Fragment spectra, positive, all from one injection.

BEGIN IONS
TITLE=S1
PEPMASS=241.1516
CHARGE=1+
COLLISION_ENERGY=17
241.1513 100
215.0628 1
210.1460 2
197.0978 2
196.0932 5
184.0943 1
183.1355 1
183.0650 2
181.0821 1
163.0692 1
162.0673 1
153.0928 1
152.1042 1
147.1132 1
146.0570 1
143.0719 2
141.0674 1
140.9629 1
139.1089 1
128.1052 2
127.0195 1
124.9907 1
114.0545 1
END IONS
The ion is C12H21N2O3+. A better scan would help confirm this. RT = 4.9 min

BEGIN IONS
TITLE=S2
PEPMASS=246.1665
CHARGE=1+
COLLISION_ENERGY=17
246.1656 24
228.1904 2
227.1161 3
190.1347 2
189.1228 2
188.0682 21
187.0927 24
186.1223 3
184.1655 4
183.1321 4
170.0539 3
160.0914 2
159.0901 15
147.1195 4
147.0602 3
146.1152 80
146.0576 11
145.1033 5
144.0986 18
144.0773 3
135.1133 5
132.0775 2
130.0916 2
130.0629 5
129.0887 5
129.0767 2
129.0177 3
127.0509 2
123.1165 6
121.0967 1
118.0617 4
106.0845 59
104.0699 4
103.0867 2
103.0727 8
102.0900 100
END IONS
Tentative composition C12H24NO4+. A better scan would help confirm this. The spectrum may be mixed. RT = 5.0 min

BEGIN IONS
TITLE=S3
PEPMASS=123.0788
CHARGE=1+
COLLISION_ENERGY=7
123.0787 100 C8H11O+ (precursor)
109.0632 10 C7H9O+ (loss of CH2)
108.0909 1
107.0831 2
107.0470 3
END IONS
C8H11O+; most likely C8H10O as [M+H]+. No structure assigned. A better scan would help confirm this. RT = 4.9 min.
Candidates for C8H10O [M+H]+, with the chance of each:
- 4-Methylanisole, COc1ccc(C)cc1 31%
- 2-methoxy-6-methylidenecyclohexa-1,3-diene, C=C1C=C(OC)C=CC1 9%
- 2,5-dimethyloxepine, CC1=CC=C(C)OC=C1 6%
- 4-Methylbenzyl alcohol, Cc1ccc(CO)cc1 3%
- other 51%

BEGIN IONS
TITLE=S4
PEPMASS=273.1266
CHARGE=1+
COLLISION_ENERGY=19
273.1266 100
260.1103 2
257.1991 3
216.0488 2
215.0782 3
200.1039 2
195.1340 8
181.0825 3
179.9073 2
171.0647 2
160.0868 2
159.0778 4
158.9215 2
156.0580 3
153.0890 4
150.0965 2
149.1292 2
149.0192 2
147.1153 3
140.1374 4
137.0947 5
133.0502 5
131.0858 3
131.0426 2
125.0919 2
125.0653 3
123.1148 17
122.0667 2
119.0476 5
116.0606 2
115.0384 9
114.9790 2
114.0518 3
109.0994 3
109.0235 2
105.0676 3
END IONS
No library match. Formula: undetermined. By mass alone: 147.1153 C11H15+, 115.0384 C5H7O3+, 109.0994 C8H13+. RT = 5.0 min

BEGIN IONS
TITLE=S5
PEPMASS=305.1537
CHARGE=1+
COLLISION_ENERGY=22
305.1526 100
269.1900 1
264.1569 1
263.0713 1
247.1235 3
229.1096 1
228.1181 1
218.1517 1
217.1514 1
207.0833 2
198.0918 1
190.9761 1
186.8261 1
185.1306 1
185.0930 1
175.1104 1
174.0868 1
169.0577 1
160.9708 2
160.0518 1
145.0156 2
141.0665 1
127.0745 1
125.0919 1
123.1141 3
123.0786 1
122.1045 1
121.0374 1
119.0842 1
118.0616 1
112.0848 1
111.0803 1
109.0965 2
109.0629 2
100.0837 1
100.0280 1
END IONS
Tentative composition C12H26NaO7+. Another ion of the same compound would help confirm this. RT = 4.9 min

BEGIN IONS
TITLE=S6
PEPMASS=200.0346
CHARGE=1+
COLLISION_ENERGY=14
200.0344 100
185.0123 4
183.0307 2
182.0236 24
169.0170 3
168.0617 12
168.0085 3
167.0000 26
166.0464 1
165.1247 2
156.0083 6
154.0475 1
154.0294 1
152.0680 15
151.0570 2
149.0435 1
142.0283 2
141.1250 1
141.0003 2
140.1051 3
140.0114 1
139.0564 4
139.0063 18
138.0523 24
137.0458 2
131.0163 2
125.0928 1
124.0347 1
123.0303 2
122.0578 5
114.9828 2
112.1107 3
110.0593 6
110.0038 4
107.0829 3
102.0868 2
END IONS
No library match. Formula: undetermined. Mass differences fit H2O to 182.0236, CH4O to 168.0085. RT = 5.0 min

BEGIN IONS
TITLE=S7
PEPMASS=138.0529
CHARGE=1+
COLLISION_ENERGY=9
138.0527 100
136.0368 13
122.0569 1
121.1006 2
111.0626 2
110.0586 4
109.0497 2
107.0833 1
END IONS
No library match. Formula: undetermined. Mass differences fit CO to 110.0586. RT = 5.0 min

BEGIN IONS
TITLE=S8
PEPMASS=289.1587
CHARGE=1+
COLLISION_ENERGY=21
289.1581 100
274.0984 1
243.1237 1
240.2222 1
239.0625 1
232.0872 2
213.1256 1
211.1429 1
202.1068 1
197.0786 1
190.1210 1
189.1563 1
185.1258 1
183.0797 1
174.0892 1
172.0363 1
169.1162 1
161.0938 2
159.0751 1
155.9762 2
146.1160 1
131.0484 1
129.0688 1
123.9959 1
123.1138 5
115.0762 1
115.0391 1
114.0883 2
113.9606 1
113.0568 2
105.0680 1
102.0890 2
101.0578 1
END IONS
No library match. Formula: undetermined. By mass alone: 159.0751 C6H11N2O3+, 129.0688 C10H9+. RT = 5.0 min

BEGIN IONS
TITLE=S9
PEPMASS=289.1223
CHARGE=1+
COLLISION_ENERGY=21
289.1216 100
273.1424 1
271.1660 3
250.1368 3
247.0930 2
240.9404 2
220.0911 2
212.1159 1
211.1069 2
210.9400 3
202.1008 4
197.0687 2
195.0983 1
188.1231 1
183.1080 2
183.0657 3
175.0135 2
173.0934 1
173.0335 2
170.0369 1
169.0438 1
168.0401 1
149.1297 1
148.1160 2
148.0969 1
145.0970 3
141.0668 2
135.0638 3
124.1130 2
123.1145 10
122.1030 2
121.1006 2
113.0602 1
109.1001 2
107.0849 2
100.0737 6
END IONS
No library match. Formula: undetermined. By mass alone: 121.1006 C9H13+, 109.1001 C8H13+, 107.0849 C8H11+. RT = 5.0 min

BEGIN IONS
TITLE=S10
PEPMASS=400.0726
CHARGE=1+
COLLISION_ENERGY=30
400.0668 1
337.1147 3
336.1104 13
321.0900 5
320.0760 4
306.0642 2
305.0882 3
304.0840 12
303.0766 12
292.0856 3
291.0749 5
289.0628 2
274.0773 4
238.1440 2
237.0882 1
231.0021 3
216.0290 7 C8H7FNO5+
211.0879 2
199.0605 2
198.0575 4
185.0486 25 C11H6FN2+
181.0027 2
170.0790 4
169.0672 5
168.0631 32
153.0736 10
152.0684 100 C8H10NO2+
139.0548 2
138.0527 46
137.0426 8
136.0375 3
135.0539 2
124.0363 1
123.0607 5
122.0582 62 C7H8NO+
115.0539 2
END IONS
Tentatively COc1ccnc(CS(=O)(=O)c2nc3ccc(OC(F)F)cc3[nH]2)c1OC (C16H15F2N3O5S, [M+H]+). Likely class: Benzimidazoles. RT = 4.9 min.
Candidates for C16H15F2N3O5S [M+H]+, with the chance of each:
- COc1ccnc(CS(=O)(=O)c2nc3ccc(OC(F)F)cc3[nH]2)c1OC 59%
- other 41%

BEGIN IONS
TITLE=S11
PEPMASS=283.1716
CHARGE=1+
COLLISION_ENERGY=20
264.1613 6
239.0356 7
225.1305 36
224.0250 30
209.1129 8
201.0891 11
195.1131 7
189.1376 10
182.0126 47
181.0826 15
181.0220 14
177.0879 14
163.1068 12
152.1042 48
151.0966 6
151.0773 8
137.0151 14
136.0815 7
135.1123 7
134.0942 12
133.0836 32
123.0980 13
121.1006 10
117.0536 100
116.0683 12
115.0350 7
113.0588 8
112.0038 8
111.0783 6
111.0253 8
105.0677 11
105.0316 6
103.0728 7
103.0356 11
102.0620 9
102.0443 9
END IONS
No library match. Formula: undetermined. By mass alone: 121.1006 C9H13+. RT = 4.9 min

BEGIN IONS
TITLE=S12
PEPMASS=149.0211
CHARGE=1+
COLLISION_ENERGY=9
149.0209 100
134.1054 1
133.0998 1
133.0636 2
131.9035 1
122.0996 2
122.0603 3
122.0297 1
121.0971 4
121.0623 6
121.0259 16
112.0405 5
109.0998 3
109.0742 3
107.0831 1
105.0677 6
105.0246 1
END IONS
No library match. Formula: undetermined. Mass differences fit CO to 121.0259. RT = 4.9 min

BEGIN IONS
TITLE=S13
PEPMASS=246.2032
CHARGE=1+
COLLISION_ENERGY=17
246.2029 100 C13H28NO3+ (precursor)
205.9677 2
201.0983 3
191.1466 1
190.1443 1
188.0704 2
187.0928 6
184.1655 3
172.1316 3
159.0901 5
148.9417 1
147.1182 4
146.9886 1
146.1157 93 C7H16NO2+
144.0986 6
144.0771 3
132.0896 2
130.1198 1
129.0926 1
128.1054 1
123.1133 3
118.0633 3
106.0843 70
104.0701 2
103.0705 2
102.0896 16 C5H12NO+
END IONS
C13H28NO3+; most likely C13H27NO3 as [M+H]+. No structure assigned. A better scan would help confirm this. RT = 5.1 min.
Candidates, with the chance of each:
- CC1(C)CC(O)CC(C)(C)N1CCOCCO as [M+H]+ (in silico) 14%
- CC1(C)CC(O)CC(C)(C)N1C(C)(O)CCO as [M+H]+ 4%
- CC(C)(O)CON1C(C)(C)CC(O)CC1(C)C as [M+H]+ 4%
- CC1(C)CC(O)CC(C)(C)[N+]1(CCO)CCO as [M]+ 3%
- other 75%

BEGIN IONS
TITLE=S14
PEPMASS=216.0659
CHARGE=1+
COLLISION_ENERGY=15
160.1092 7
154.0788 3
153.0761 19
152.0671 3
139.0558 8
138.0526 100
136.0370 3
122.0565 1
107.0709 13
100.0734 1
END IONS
Tentative composition C9H14NO3S+. The call may need more than this one scan. Much of the strong signal is not assigned to this ion. RT = 5.1 min

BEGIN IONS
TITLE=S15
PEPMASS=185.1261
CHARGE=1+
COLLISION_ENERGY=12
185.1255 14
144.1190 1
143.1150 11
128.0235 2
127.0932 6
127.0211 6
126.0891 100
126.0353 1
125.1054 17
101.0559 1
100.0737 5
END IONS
The ion is C9H17N2O2+. A better scan would help confirm this. Much of the strong signal is not assigned to this ion. RT = 4.9 min

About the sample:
Sample origin: Homo sapiens
Acquired on: Agilent 6550 QTOF
This injection: method: RPLC positive mode; material: follicular fluid; fertility status: Control; sample source: Follicular fluid
Study: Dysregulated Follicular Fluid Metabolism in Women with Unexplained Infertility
